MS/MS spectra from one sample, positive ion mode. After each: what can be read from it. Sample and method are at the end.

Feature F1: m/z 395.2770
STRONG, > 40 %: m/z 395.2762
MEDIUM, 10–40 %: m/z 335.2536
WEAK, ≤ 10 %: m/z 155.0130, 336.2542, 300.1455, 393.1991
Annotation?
Tentative composition C21H40NaO5+. A better scan would help confirm this. (p = 0.77). It comes off at 8.3 min.

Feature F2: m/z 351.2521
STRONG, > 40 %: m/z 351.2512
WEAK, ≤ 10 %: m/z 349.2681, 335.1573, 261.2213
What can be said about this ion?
The ion is C19H36NaO4+. This ion alone may not settle the call. It comes off at 8.4 min.

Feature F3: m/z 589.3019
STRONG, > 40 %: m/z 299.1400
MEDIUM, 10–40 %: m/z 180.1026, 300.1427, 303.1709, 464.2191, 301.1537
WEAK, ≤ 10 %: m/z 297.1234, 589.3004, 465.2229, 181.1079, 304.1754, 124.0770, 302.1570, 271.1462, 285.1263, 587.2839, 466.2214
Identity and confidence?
Peaks explained: 303.1709 C17H23N2O3+, 299.1400 C17H19N2O3+, 297.1234 C17H17N2O3+, 180.1026 C10H14NO2+. Tentatively C=CC1=C(C)C(Cc2[nH]c(Cc3[nH]c(C=C4NC(=O)C(C)=C4CC)c(C)c3CCC(=O)O)c(CCC(=O)O)c2C)NC1=O or a related isomer (C33H40N4O6, [M+H]+). (p = 0.51). It comes off at 7.9 min.

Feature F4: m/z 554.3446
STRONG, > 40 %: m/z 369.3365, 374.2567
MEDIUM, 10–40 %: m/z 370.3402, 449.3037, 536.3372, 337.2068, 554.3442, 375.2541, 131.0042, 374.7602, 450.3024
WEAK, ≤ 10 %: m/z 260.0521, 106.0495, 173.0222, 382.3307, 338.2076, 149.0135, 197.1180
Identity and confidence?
Main product ions: 374.2567 C19H36NO6+, 369.3365 C23H45O3+. A weak lead: LPS 20:0, C26H52NO9P, [M+H]+. (p = 0.59). It comes off at 8.7 min.

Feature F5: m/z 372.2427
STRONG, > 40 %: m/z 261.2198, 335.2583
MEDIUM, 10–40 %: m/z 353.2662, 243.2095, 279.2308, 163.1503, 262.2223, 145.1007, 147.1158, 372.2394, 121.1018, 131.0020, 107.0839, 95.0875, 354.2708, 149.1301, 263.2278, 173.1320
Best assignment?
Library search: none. No formula scored well. Small ions: 121.1018 C9H13+. It comes off at 8.0 min.

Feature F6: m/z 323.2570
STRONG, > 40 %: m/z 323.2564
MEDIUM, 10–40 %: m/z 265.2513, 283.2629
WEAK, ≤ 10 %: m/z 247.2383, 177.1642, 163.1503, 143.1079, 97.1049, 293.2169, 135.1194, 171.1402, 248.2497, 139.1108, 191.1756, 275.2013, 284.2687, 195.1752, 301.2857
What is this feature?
The ion is C20H35O3+. A better scan would help confirm this. (p = 0.91). It comes off at 8.1 min.

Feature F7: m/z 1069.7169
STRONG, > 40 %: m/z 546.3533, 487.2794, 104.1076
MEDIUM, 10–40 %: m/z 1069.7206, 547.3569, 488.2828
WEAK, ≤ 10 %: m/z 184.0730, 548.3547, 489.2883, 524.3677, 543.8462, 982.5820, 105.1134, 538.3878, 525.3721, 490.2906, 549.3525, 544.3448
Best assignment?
The ion is C52H108N2NaO14P2+. It comes off at 8.0 min.

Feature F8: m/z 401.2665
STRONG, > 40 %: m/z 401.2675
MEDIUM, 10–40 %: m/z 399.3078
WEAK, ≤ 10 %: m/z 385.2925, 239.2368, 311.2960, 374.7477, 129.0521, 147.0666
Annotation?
Tentative composition C23H38NaO4+. A better scan would help confirm this. It comes off at 8.7 min.

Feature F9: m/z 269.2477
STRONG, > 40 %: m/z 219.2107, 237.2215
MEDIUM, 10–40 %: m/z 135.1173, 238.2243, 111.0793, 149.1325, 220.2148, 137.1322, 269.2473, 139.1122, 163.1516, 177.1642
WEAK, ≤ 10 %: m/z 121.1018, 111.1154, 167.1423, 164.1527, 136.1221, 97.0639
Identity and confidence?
Peaks explained: 237.2215 C16H29O+, 219.2107 C16H27+, 135.1173 C10H15+. The ion is C17H33O2+. Likely class: Fatty Acyls. (p = 1.00). It comes off at 8.5 min.

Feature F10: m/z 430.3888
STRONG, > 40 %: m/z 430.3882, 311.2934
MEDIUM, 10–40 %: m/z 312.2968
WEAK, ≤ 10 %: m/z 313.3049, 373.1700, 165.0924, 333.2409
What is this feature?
Tentatively bis(2-hydroxyethyl)-methyl-(2-octadecanoyloxyethyl)azanium, CCCCCCCCCCCCCCCCCC(=O)OCC[N+](C)(CCO)CCO or a related isomer (C25H52NO4, [M]+). (p = 0.61). It comes off at 8.4 min.
Structure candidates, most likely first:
  bis(2-hydroxyethyl)-methyl-(2-octadecanoyloxyethyl)azanium, CCCCCCCCCCCCCCCCCC(=O)OCC[N+](C)(CCO)CCO as [M]+ (0.61)
  2-(2-prop-2-enoxyethoxy)ethyl octadecanoate, C=CCOCCOCCOC(=O)CCCCCCCCCCCCCCCCC as [M+NH4]+ (0.04)
  2-[2-[2-(methylamino)ethoxy]ethoxy]ethyl octadecanoate, CCCCCCCCCCCCCCCCCC(=O)OCCOCCOCCNC as [M+H]+ (0.03)
  not listed (0.32)

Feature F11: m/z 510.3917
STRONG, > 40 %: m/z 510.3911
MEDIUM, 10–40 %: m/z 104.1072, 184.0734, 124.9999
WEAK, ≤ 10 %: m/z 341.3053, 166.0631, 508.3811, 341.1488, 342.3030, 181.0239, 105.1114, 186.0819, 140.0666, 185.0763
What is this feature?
Likely the lipid LPC O-18:0 (C26H56NO6P, [M+H]+). (p = 0.75). It comes off at 8.2 min.

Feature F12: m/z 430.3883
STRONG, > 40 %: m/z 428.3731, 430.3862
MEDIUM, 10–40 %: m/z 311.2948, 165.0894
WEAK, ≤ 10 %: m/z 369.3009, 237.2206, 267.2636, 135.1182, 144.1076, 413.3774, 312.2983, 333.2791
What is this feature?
The ion is C25H52NO4+. A better scan would help confirm this. It comes off at 8.5 min.

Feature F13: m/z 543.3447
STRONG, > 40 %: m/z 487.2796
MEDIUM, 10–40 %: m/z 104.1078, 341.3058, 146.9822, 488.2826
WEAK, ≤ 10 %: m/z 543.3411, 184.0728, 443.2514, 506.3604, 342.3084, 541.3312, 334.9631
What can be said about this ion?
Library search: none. No formula scored well. Neutral losses: C4H8 to 487.2796. Small ions: 104.1078 C5H14NO+. Possible markers: 104.1078 (choline). It comes off at 8.0 min.

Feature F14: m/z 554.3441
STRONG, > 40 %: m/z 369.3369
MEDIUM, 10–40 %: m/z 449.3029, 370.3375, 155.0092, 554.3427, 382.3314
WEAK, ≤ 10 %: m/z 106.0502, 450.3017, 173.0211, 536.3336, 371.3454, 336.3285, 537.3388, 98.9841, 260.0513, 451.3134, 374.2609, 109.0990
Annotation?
Likely the lipid LPS 20:0 (C26H52NO9P, [M+H]+). (p = 0.75). It comes off at 8.7 min.

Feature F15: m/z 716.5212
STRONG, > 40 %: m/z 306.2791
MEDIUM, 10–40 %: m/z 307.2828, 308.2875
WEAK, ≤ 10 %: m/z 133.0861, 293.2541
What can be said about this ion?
Tentatively LNAPE 16:0/N-18:2, CCCCCC=CCC=CCCCCCCCC(=O)NCCOP(=O)(O)OCC(O)COC(=O)CCCCCCCCCCCCCCC or a related isomer (C39H74NO8P, [M+H]+). Likely class: Glycerophospholipids. (p = 0.64). It comes off at 8.5 min.
Structure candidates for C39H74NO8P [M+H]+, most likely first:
  LNAPE 16:0/N-18:2, CCCCCC=CCC=CCCCCCCCC(=O)NCCOP(=O)(O)OCC(O)COC(=O)CCCCCCCCCCCCCCC (0.40)
  CCCCCC=CCC=CCCCCCCCC(=O)NCCOP(=O)(O)OCC(COCCCCCCCCCCCCCC)OC(C)=O (0.16)
  CCCCCC=CCC=CCCCCCCCC(=O)NCCOP(=O)(O)OCC(COCCCCCCCCCCC(C)C)OC(=O)CC (0.11)
  not listed (0.33)

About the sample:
Organism or sample type: Homo sapiens
Mass spectrometer: maXis
Study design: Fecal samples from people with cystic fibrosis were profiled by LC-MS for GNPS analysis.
Clinical group: cystic fibrosis
Material: feces
Study: CF Fecal study
MassIVE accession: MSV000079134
